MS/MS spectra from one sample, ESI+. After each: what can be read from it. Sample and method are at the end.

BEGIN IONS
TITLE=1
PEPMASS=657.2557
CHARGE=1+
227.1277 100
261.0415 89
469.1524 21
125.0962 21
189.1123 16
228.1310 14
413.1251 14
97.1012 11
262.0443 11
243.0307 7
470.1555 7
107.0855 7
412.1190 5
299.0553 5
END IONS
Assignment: Small ions: 107.0855 C8H11+, 97.1012 C7H13+. Formula: undetermined. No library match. Retention time: 288 s.

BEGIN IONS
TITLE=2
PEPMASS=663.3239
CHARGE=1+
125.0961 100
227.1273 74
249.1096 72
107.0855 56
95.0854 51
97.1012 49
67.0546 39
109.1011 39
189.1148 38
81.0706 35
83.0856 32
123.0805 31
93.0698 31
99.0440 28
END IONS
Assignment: Small ions: 109.1011 C8H13+, 107.0855 C8H11+, 97.1012 C7H13+, 95.0854 C7H11+, 83.0856 C6H11+, 81.0706 C6H9+, 67.0546 C5H7+. Formula: undetermined. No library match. Retention time: 300 s.

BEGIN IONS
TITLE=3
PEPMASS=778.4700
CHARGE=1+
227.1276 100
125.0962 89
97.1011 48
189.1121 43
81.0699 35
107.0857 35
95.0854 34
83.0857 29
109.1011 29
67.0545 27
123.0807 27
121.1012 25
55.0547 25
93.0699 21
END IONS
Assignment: Ion formula probably C42H68NO12+. This ion alone may not settle the call. (p = 0.51). Retention time: 306 s.
Annotated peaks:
- 227.1276 C12H19O4+
- 189.1121 C9H17O4+
- 121.1012 C9H13+
- 109.1011 C8H13+
- 107.0857 C8H11+
- 97.1011 C7H13+
- 95.0854 C7H11+
- 93.0699 C7H9+
- 83.0857 C6H11+
- 81.0699 C6H9+
- 67.0545 C5H7+
- 55.0547 C4H7+

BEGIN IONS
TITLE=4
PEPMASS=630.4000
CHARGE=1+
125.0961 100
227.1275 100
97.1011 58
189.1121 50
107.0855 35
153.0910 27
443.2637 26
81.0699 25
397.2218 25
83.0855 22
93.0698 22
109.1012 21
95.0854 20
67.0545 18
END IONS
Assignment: Small ions: 109.1012 C8H13+, 107.0855 C8H11+, 97.1011 C7H13+, 83.0855 C6H11+, 81.0699 C6H9+, 67.0545 C5H7+. Formula candidates: C36H56NO8+ 0.13. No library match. Retention time: 308 s.

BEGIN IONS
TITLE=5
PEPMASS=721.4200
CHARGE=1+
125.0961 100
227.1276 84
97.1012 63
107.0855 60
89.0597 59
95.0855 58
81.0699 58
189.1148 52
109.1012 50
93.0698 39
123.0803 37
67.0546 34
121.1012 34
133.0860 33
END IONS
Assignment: Small ions: 121.1012 C9H13+, 109.1012 C8H13+, 107.0855 C8H11+, 97.1012 C7H13+, 95.0855 C7H11+, 93.0698 C7H9+, 89.0597 C4H9O2+, 81.0699 C6H9+, 67.0546 C5H7+. Formula: undetermined. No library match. Retention time: 307 s.

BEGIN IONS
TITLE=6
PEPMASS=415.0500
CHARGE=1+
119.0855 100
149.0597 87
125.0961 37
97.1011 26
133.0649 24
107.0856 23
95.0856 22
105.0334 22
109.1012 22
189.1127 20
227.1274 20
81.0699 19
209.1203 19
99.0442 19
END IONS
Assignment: Small ions: 119.0855 C9H11+, 109.1012 C8H13+, 107.0856 C8H11+, 97.1011 C7H13+, 95.0856 C7H11+, 81.0699 C6H9+. Formula: undetermined. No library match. Retention time: 297 s.

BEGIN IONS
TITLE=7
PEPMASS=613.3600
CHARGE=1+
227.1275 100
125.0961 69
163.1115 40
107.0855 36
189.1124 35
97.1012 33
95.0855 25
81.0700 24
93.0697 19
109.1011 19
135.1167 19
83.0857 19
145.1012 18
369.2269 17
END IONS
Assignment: Ion formula probably C32H53O11+. This ion alone may not settle the call. (p = 0.72). Retention time: 296 s.
Annotated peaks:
- 369.2269 C20H33O6+
- 227.1275 C12H19O4+
- 189.1124 C9H17O4+
- 163.1115 C11H15O+
- 145.1012 C11H13+
- 135.1167 C10H15+
- 109.1011 C8H13+
- 107.0855 C8H11+
- 97.1012 C7H13+
- 95.0855 C7H11+
- 93.0697 C7H9+
- 83.0857 C6H11+
- 81.0700 C6H9+

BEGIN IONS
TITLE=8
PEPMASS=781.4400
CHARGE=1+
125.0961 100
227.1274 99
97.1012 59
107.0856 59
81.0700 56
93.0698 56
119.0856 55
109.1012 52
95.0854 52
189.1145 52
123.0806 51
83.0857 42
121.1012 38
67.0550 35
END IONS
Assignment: Ion formula probably C39H66NaO14+. This ion alone may not settle the call. (p = 0.54). Retention time: 306 s.
Annotated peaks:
- 121.1012 C9H13+
- 119.0856 C9H11+
- 109.1012 C8H13+
- 107.0856 C8H11+
- 97.1012 C7H13+
- 95.0854 C7H11+
- 93.0698 C7H9+
- 83.0857 C6H11+
- 81.0700 C6H9+
- 67.0550 C5H7+

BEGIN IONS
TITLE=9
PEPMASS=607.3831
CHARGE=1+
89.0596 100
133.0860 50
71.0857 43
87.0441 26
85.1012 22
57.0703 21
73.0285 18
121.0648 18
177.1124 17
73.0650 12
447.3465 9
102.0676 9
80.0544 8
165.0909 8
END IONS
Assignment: Ion formula probably C30H51N6O7+. The call may need more than this one scan. (p = 0.56). Retention time: 312 s.
Annotated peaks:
- 165.0909 C10H13O2+
- 121.0648 C8H9O+
- 87.0441 C4H7O2+
- 85.1012 C6H13+
- 73.0650 C4H9O+
- 73.0285 C3H5O2+
- 71.0857 C5H11+
- 57.0703 C4H9+
Candidates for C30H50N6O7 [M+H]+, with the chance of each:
- CC(C)C(NC(=O)C1CCCN1)C(=O)NC(C(=O)NC(C(=O)N1CCCC1C(=O)N1CCCC1C(=O)O)C(C)C)C(C)C: 34%
- none of these: 66%

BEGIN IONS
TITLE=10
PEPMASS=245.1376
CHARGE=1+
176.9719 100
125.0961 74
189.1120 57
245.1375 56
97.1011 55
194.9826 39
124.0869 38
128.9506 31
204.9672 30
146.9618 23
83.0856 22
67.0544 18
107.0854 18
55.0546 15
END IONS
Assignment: The ion is C12H21O5+. (p = 0.92). Retention time: 298 s.
Annotated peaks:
- 245.1375 C12H21O5+ (precursor)
- 189.1120 C9H17O4+
- 107.0854 C8H11+
- 97.1011 C7H13+
- 83.0856 C6H11+
- 67.0544 C5H7+
- 55.0546 C4H7+

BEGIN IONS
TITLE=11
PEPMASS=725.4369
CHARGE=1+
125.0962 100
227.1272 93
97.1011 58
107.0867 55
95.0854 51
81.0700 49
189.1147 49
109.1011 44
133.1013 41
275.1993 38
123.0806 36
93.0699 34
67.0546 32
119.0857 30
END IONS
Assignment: Ion formula probably C34H70KO13+. This ion alone may not settle the call. (p = 0.53). Retention time: 308 s.
Annotated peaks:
- 275.1993 C18H27O2+
- 227.1272 C12H19O4+
- 133.1013 C10H13+
- 119.0857 C9H11+
- 109.1011 C8H13+
- 107.0867 C8H11+
- 97.1011 C7H13+
- 95.0854 C7H11+
- 93.0699 C7H9+
- 81.0700 C6H9+
- 67.0546 C5H7+

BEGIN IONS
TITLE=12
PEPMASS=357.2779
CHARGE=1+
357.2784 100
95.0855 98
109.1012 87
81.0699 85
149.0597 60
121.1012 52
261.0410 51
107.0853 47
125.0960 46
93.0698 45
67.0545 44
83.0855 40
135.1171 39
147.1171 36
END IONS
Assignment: Ion formula probably C24H37O2+. (p = 0.83). Retention time: 297 s.
Annotated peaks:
- 357.2784 C24H37O2+ (precursor)
- 149.0597 C9H9O2+
- 147.1171 C11H15+
- 135.1171 C10H15+
- 121.1012 C9H13+
- 109.1012 C8H13+
- 107.0853 C8H11+
- 95.0855 C7H11+
- 93.0698 C7H9+
- 83.0855 C6H11+
- 81.0699 C6H9+
- 67.0545 C5H7+

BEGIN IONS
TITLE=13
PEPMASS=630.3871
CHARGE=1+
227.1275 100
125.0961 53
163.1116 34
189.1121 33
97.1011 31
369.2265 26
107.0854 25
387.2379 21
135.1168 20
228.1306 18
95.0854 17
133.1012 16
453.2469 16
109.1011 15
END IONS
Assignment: Ion formula probably C32H56NO11+. This scan alone may not settle the call. (p = 0.74). Retention time: 297 s.
Annotated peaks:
- 453.2469 C24H37O8+
- 387.2379 C20H35O7+
- 369.2265 C20H33O6+
- 227.1275 C12H19O4+
- 189.1121 C9H17O4+
- 163.1116 C11H15O+
- 135.1168 C10H15+
- 133.1012 C10H13+
- 109.1011 C8H13+
- 107.0854 C8H11+
- 97.1011 C7H13+
- 95.0854 C7H11+

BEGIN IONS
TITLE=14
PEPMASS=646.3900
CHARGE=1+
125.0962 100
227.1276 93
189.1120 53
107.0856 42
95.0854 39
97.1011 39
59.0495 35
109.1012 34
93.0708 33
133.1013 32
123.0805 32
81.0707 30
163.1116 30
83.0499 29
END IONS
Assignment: Small ions: 133.1013 C10H13+, 109.1012 C8H13+, 107.0856 C8H11+, 97.1011 C7H13+, 93.0708 C7H9+, 81.0707 C6H9+, 59.0495 C3H7O+. Formula: undetermined. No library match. Retention time: 292 s.

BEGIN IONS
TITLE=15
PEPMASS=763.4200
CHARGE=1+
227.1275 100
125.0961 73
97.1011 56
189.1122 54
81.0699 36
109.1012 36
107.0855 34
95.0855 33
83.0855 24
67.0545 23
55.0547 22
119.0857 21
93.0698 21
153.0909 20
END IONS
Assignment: Small ions: 119.0857 C9H11+, 109.1012 C8H13+, 107.0855 C8H11+, 97.1011 C7H13+, 95.0855 C7H11+, 83.0855 C6H11+, 81.0699 C6H9+, 67.0545 C5H7+, 55.0547 C4H7+. Formula: undetermined. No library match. Retention time: 311 s.

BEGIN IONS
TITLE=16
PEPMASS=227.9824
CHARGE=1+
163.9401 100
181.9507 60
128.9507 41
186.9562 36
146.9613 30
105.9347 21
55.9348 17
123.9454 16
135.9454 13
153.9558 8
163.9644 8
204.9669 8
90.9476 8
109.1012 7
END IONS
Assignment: Likely inorganic or metal-containing ion. (p = 0.80). Retention time: 301 s.

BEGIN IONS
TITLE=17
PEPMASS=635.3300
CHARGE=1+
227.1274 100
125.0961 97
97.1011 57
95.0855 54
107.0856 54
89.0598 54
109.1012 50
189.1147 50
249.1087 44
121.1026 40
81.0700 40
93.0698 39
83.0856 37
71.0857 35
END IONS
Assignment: Small ions: 121.1026 C9H13+, 109.1012 C8H13+, 107.0856 C8H11+, 97.1011 C7H13+, 95.0855 C7H11+, 93.0698 C7H9+, 89.0598 C4H9O2+, 83.0856 C6H11+, 81.0700 C6H9+, 71.0857 C5H11+. Formula: undetermined. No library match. Retention time: 298 s.

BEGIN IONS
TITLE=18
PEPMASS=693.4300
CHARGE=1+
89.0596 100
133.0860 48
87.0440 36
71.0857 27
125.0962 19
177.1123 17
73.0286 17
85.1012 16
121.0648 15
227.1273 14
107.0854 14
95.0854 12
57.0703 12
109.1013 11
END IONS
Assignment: Small ions: 109.1013 C8H13+, 89.0596 C4H9O2+, 87.0440 C4H7O2+, 85.1012 C6H13+, 73.0286 C3H5O2+, 71.0857 C5H11+, 57.0703 C4H9+. Formula: undetermined. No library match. Retention time: 310 s.

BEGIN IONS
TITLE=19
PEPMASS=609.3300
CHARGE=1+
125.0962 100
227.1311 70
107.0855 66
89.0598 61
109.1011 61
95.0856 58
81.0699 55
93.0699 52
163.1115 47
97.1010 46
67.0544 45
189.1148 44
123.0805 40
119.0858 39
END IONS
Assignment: Ion formula probably C30H50NaO11+. Retention time: 301 s.
Annotated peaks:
- 163.1115 C11H15O+
- 119.0858 C9H11+
- 109.1011 C8H13+
- 107.0855 C8H11+
- 97.1010 C7H13+
- 95.0856 C7H11+
- 93.0699 C7H9+
- 89.0598 C4H9O2+
- 81.0699 C6H9+
- 67.0544 C5H7+

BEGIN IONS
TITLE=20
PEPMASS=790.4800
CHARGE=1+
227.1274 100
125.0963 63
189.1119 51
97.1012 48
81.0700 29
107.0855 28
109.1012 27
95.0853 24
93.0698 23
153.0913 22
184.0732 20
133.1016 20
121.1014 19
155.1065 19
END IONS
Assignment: Small ions: 133.1016 C10H13+, 121.1014 C9H13+, 109.1012 C8H13+, 107.0855 C8H11+, 97.1012 C7H13+, 81.0700 C6H9+. Formula: undetermined. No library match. Retention time: 305 s.

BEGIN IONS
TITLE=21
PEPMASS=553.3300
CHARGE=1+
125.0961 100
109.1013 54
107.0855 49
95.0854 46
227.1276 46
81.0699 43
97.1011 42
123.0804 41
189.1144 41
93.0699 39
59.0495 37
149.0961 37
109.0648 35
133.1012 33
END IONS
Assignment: Small ions: 133.1012 C10H13+, 109.1013 C8H13+, 107.0855 C8H11+, 97.1011 C7H13+, 93.0699 C7H9+, 81.0699 C6H9+, 59.0495 C3H7O+. Formula candidates: C37H45O4+ 0.16. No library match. Retention time: 293 s.

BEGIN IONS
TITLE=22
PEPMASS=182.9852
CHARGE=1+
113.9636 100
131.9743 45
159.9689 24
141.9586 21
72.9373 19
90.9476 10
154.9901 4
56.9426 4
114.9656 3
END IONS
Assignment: Likely inorganic or metal-containing ion. (p = 0.80). Retention time: 301 s.

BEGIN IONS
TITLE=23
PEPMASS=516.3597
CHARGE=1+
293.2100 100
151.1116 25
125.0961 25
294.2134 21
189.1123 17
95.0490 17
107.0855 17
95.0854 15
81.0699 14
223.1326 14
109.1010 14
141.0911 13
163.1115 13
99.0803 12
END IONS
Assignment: Small ions: 107.0855 C8H11+, 81.0699 C6H9+. Formula: undetermined. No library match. Retention time: 294 s.

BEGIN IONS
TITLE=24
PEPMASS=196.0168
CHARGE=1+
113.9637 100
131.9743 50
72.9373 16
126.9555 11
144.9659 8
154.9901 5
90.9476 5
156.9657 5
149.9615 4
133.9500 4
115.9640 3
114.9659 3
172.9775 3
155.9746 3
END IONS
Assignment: Likely inorganic or metal-containing ion. (p = 0.80). Retention time: 298 s.

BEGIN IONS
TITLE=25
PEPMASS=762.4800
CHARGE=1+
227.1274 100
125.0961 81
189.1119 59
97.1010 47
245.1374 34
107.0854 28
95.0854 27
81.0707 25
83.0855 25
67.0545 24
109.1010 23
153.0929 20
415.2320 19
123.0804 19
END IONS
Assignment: Small ions: 97.1010 C7H13+, 83.0855 C6H11+, 81.0707 C6H9+, 67.0545 C5H7+. Formula: undetermined. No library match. Retention time: 302 s.

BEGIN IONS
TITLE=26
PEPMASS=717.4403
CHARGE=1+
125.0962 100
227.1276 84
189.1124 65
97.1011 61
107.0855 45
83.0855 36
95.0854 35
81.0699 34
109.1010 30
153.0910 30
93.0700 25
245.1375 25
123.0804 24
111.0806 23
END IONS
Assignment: Ion formula probably C37H65O13+. This ion alone may not settle the call. (p = 0.70). Retention time: 308 s.
Annotated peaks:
- 245.1375 C12H21O5+
- 227.1276 C12H19O4+
- 189.1124 C9H17O4+
- 153.0910 C9H13O2+
- 111.0806 C7H11O+
- 109.1010 C8H13+
- 107.0855 C8H11+
- 97.1011 C7H13+
- 95.0854 C7H11+
- 93.0700 C7H9+
- 83.0855 C6H11+
- 81.0699 C6H9+

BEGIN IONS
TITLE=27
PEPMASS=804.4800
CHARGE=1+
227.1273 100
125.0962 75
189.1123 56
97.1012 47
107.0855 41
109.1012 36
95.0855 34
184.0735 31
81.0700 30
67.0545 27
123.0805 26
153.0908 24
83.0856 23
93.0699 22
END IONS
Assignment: Small ions: 109.1012 C8H13+, 107.0855 C8H11+, 97.1012 C7H13+, 95.0855 C7H11+, 93.0699 C7H9+, 83.0856 C6H11+, 81.0700 C6H9+, 67.0545 C5H7+. Formula: undetermined. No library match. Retention time: 306 s.

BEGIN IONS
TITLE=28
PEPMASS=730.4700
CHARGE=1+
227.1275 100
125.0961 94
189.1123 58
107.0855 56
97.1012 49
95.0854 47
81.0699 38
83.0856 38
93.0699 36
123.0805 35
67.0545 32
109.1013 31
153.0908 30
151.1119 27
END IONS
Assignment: Small ions: 109.1013 C8H13+, 107.0855 C8H11+, 97.1012 C7H13+, 93.0699 C7H9+, 83.0856 C6H11+, 81.0699 C6H9+, 67.0545 C5H7+. Formula candidates: C38H68NO12+ 0.13; C45H64NO7+ 0.09. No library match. Retention time: 307 s.

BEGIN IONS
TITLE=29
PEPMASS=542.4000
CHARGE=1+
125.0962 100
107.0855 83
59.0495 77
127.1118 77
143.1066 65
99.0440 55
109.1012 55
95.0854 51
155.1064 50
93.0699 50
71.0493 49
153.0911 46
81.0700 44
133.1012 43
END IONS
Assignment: Ion formula probably C30H56NO7+. This scan alone may not settle the call. (p = 0.73). Retention time: 293 s.
Annotated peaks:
- 155.1064 C9H15O2+
- 153.0911 C9H13O2+
- 143.1066 C8H15O2+
- 133.1012 C10H13+
- 127.1118 C8H15O+
- 109.1012 C8H13+
- 107.0855 C8H11+
- 99.0440 C5H7O2+
- 95.0854 C7H11+
- 93.0699 C7H9+
- 81.0700 C6H9+
- 71.0493 C4H7O+
- 59.0495 C3H7O+
Candidates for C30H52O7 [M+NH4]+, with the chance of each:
- Pseudodehydrothyrsiferol, C=C(CCC(O)C1(C)CCC(C(C)(C)O)O1)C1CCC2OC(C3(C)CCC(C(C)(C)O)O3)CCC2(C)O1: 18%
- CC(CO)C1CCC(C)(C2CCC(C)(C3CCC(C4(C)CCC(C5(C)CCC(C(C)(C)O)O5)O4)O3)O2)O1: 4%
- none of these: 78%

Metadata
Species: Homo sapiens
Mass spectrometer: Q Exactive
Preparation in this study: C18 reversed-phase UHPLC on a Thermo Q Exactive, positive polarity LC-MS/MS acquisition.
Material: feces
Method: C18 RP-UHPLC, positive mode, Q Exactive
Title: ONR HumanStudy
Tags: Sleep
